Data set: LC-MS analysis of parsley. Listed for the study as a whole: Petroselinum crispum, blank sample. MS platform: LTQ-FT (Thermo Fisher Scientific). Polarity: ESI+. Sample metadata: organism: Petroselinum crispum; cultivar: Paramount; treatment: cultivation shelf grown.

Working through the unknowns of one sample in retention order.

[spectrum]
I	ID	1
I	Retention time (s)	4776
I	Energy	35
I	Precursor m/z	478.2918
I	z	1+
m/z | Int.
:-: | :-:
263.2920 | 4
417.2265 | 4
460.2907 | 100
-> Tentative composition C23H45NO7P+. This scan alone may not settle the call. Some main peaks are unassigned, so the spectrum may be mixed.

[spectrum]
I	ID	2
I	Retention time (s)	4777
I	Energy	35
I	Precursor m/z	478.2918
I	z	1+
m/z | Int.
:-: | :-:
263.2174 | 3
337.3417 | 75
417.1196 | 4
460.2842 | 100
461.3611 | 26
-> Tentative composition C23H45NO7P+. This scan alone may not settle the call. Some main peaks are unassigned, so the spectrum may be mixed.

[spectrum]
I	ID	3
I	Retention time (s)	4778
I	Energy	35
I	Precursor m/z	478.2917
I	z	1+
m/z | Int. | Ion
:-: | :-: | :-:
263.2132 | 4 | 
337.3348 | 79 | 
417.2346 | 5 | 
460.2838 | 100 | C23H43NO6P+
-> Likely the lipid LPE 18:2 (C23H44NO7P, [M+H]+). This scan alone may not settle the call.

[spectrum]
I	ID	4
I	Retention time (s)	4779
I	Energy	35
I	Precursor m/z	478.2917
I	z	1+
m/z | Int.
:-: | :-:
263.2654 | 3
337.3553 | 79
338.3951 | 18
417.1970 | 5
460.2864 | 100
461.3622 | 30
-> Tentative composition C23H45NO7P+. This scan alone may not settle the call. Some main peaks are unassigned, so the spectrum may be mixed.

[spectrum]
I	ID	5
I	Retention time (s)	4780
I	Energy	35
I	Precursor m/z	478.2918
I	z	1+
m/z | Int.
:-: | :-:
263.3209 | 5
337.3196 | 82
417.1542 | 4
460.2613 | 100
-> Tentative composition C23H45NO7P+. This scan alone may not settle the call.

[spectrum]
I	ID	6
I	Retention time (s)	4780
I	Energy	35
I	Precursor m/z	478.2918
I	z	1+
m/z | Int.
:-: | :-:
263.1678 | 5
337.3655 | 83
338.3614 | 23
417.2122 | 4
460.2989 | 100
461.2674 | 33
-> Tentative composition C23H45NO7P+. This scan alone may not settle the call. Some main peaks are unassigned, so the spectrum may be mixed.

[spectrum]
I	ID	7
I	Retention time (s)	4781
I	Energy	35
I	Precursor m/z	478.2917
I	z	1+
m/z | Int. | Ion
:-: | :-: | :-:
337.3836 | 77 | 
417.1527 | 4 | 
460.2581 | 100 | C23H41O7P+•
-> Tentative composition C23H45NO7P+. This scan alone may not settle the call.

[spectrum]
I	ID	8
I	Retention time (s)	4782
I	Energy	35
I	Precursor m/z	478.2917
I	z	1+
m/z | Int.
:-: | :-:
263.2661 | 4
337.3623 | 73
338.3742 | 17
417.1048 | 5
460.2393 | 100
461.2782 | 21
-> Tentative composition C23H45NO7P+. This scan alone may not settle the call. Some main peaks are unassigned, so the spectrum may be mixed.

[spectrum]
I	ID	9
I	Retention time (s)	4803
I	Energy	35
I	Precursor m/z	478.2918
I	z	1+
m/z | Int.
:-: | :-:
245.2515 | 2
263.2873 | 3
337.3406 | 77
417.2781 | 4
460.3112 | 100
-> Tentative composition C23H45NO7P+. This scan alone may not settle the call. Some main peaks are unassigned, so the spectrum may be mixed.

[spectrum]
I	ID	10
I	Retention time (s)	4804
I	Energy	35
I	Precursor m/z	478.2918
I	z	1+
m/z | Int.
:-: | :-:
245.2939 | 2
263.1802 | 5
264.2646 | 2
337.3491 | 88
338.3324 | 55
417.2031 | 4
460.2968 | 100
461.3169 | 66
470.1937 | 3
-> Tentative composition C23H45NO7P+. This scan alone may not settle the call. Some main peaks are unassigned, so the spectrum may be mixed.

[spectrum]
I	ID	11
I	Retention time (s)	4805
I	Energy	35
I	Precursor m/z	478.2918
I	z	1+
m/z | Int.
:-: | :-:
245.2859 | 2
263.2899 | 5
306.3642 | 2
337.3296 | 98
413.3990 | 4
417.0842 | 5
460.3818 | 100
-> Tentative composition C23H45NO7P+. This scan alone may not settle the call. Some main peaks are unassigned, so the spectrum may be mixed.

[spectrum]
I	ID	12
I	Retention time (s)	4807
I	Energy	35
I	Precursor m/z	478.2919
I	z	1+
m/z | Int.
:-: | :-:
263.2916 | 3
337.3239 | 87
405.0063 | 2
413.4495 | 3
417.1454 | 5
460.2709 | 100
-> Tentative composition C23H45NO7P+. This scan alone may not settle the call. Some main peaks are unassigned, so the spectrum may be mixed.

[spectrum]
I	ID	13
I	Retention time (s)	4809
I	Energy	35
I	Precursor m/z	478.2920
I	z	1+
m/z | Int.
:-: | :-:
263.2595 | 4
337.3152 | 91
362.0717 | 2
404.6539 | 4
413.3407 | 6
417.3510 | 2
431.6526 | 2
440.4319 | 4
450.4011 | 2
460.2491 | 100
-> Tentative composition C23H45NO7P+. This scan alone may not settle the call. Some main peaks are unassigned, so the spectrum may be mixed.

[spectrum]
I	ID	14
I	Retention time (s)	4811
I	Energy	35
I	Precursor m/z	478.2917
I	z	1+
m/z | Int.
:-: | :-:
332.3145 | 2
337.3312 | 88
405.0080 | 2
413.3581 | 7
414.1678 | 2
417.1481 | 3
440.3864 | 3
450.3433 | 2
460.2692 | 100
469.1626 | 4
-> Tentative composition C23H45NO7P+. This scan alone may not settle the call. Some main peaks are unassigned, so the spectrum may be mixed.

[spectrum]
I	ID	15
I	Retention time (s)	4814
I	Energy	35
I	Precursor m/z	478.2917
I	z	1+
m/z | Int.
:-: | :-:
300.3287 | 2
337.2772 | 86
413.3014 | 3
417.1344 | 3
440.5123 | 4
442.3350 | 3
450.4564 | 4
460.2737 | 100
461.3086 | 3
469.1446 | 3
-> Tentative composition C23H45NO7P+. Some main peaks are unassigned, so the spectrum may be mixed.
